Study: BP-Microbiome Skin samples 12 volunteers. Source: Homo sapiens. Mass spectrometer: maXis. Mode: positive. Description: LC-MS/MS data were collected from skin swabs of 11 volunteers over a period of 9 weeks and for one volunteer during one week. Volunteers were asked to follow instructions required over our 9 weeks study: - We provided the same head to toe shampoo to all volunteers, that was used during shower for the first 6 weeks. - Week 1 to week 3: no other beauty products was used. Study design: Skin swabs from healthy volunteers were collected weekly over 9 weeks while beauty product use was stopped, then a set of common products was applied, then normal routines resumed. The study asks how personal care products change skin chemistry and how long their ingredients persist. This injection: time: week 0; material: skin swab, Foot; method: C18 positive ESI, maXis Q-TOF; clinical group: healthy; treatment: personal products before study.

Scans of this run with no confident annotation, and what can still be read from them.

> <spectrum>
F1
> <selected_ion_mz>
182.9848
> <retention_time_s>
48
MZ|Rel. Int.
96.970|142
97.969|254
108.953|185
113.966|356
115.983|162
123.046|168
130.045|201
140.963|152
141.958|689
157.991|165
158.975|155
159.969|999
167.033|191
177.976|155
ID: Likely inorganic or metal-containing ion. (p = 0.80)

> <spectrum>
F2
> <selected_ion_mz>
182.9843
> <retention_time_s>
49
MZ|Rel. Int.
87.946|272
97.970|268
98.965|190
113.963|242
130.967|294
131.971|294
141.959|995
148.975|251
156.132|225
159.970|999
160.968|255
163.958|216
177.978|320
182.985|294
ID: Likely inorganic or metal-containing ion. A better scan would help confirm this. (p = 0.78)

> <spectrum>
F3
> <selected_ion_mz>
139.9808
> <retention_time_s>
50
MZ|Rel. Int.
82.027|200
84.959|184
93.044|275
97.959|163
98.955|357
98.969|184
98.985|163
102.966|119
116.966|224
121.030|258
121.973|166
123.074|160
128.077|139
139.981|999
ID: Likely inorganic or metal-containing ion. A better scan would help confirm this. (p = 0.67)

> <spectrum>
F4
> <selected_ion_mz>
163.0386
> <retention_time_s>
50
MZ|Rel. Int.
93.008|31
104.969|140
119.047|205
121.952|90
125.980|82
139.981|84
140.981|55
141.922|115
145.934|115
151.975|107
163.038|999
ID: Tentative composition C9H7O3+.

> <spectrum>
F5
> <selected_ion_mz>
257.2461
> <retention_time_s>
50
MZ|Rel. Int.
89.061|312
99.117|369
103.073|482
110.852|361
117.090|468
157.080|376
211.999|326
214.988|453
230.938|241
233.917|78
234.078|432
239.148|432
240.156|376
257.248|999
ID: Tentative composition C16H33O2+. A better scan would help confirm this. Some main peaks are unassigned, so the spectrum may be mixed.

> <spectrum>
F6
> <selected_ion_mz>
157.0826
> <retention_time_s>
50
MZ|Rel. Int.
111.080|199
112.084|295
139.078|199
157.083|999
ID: Tentative composition C6H14NaO3+. This ion alone may not settle the call.

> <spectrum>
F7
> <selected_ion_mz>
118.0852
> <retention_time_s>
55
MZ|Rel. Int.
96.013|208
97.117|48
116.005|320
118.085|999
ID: Tentative composition C5H12NO2+. A better scan would help confirm this.

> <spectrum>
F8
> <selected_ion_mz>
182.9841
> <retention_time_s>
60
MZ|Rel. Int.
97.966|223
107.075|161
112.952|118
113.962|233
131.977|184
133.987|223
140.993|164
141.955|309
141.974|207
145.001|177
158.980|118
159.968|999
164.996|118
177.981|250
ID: Likely inorganic or metal-containing ion. (p = 0.80)
